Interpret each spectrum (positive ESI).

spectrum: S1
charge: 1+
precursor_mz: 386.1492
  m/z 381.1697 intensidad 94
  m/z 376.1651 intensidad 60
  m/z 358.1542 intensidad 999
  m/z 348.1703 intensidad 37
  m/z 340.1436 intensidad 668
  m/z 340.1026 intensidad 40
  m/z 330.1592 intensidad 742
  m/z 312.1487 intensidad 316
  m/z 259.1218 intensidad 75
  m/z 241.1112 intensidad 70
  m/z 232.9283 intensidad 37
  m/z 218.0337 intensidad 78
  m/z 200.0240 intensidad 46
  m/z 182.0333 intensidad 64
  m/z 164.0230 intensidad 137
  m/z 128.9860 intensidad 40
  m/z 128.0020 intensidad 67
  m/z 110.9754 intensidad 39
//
Likely metal adduct ion. (p = 0.56). Elutes at 416 s.

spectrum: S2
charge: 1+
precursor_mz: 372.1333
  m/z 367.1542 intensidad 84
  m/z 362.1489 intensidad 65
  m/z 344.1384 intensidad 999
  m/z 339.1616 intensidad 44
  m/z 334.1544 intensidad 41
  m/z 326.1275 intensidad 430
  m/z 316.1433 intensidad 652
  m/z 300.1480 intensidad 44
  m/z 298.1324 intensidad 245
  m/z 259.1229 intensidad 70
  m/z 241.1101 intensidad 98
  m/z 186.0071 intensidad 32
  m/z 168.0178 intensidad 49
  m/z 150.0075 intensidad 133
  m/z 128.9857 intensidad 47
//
Mass differences fit CO to 344.1384, CH2O2 to 326.1275, C2H2O3 to 298.1324. Elutes at 388 s.

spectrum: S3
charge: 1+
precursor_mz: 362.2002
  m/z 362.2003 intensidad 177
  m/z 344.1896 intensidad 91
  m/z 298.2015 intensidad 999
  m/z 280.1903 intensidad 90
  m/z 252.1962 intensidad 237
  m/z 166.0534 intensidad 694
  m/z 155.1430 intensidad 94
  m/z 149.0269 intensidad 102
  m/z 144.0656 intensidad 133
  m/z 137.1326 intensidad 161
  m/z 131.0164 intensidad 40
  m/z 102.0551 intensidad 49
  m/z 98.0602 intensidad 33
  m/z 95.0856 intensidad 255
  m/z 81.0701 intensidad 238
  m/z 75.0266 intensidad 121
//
Best ion formula, uncertain: C17H32NO5S+. (p = 0.61). Elutes at 378 s.
Peaks: m/z 362.2003 C17H32NO5S+ (precursor); m/z 344.1896 C17H30NO4S+; m/z 298.2015 C16H28NO4+; m/z 280.1903 C16H26NO3+; m/z 252.1962 C15H26NO2+; m/z 166.0534 C5H12NO3S+; m/z 155.1430 C10H19O+; m/z 149.0269 C5H9O3S+; m/z 144.0656 C6H10NO3+; m/z 137.1326 C10H17+; m/z 102.0551 C4H8NO2+; m/z 95.0856 C7H11+; m/z 81.0701 C6H9+; m/z 75.0266 C3H7S+

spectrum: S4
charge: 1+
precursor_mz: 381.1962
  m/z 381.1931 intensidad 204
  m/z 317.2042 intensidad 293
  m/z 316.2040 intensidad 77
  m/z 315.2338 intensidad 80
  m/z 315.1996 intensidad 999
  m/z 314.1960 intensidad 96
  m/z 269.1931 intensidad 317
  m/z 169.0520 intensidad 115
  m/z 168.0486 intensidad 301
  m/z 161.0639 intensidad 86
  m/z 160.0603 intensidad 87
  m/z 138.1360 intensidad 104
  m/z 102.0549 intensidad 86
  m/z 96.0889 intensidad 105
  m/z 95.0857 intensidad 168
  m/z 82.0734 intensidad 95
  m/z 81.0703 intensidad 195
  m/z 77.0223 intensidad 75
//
By mass alone: 102.0549 C4H8NO2+, 95.0857 C7H11+, 81.0703 C6H9+. Elutes at 364 s.

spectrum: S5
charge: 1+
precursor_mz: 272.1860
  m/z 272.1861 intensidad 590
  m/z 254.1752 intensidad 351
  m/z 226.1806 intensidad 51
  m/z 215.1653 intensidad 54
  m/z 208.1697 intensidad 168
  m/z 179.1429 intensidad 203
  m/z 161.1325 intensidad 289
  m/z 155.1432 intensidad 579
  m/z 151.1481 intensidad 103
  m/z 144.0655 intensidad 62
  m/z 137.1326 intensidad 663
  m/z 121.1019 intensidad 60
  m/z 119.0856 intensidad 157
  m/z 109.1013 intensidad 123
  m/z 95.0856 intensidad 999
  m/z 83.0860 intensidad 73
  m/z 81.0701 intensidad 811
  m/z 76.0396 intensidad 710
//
A weak lead: FA 12:1;O amide of glycine, C14H25NO4, [M+H]+. (p = 0.58). Elutes at 412 s.
Peaks: m/z 272.1861 C14H26NO4+ (precursor); m/z 254.1752 C14H24NO3+; m/z 226.1806 C13H24NO2+; m/z 215.1653 C12H23O3+; m/z 208.1697 C13H22NO+; m/z 179.1429 C12H19O+; m/z 161.1325 C12H17+; m/z 155.1432 C10H19O+; m/z 151.1481 C11H19+; m/z 144.0655 C6H10NO3+; m/z 137.1326 C10H17+; m/z 121.1019 C9H13+; m/z 119.0856 C9H11+; m/z 109.1013 C8H13+; m/z 95.0856 C7H11+; m/z 83.0860 C6H11+; m/z 81.0701 C6H9+; m/z 76.0396 C2H6NO2+

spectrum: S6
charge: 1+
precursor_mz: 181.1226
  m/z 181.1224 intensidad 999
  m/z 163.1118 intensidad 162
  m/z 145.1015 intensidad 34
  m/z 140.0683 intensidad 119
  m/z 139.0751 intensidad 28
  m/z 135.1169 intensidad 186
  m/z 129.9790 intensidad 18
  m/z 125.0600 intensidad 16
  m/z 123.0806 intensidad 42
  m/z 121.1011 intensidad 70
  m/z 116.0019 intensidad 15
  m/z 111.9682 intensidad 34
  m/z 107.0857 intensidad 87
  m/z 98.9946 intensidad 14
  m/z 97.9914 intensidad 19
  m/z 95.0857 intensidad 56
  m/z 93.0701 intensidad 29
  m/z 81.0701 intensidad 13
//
[M+H]+ of C11H16O2; probably Dihydroactinidiolide, CC1(C)CCCC2(C)OC(=O)C=C12 or a near isomer. Likely class: Benzofurans. (p = 0.76). Elutes at 373 s.
Peaks: m/z 181.1224 C11H17O2+ (precursor); m/z 163.1118 C11H15O+; m/z 145.1015 C11H13+; m/z 139.0751 C8H11O2+; m/z 135.1169 C10H15+; m/z 125.0600 C7H9O2+; m/z 123.0806 C8H11O+; m/z 121.1011 C9H13+; m/z 107.0857 C8H11+; m/z 95.0857 C7H11+; m/z 93.0701 C7H9+; m/z 81.0701 C6H9+
Ranked candidates for C11H16O2 [M+H]+: Dihydroactinidiolide, CC1(C)CCCC2(C)OC(=O)C=C12, p=41%; something else, p=59%

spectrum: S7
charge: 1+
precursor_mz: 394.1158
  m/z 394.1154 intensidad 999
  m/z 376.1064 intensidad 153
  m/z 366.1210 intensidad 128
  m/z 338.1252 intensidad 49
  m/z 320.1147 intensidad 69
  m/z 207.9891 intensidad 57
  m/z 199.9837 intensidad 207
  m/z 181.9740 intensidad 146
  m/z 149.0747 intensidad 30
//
Mass differences fit H2O to 376.1064, CO to 366.1210, C2H2O3 to 320.1147. Elutes at 389 s.

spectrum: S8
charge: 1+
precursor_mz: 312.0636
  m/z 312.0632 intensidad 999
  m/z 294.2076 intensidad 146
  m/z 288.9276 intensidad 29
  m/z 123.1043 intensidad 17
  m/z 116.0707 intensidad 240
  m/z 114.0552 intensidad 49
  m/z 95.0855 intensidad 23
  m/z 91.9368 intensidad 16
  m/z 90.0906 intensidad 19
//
By mass alone: 116.0707 C5H10NO2+, 114.0552 C5H8NO2+, 95.0855 C7H11+. Elutes at 402 s.

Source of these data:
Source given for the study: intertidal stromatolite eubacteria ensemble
Instrument: Q Exactive
Preparation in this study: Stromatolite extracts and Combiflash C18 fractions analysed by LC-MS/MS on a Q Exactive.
Flag: 7
Material: stromatolite
Setting: intertidal pool
Title: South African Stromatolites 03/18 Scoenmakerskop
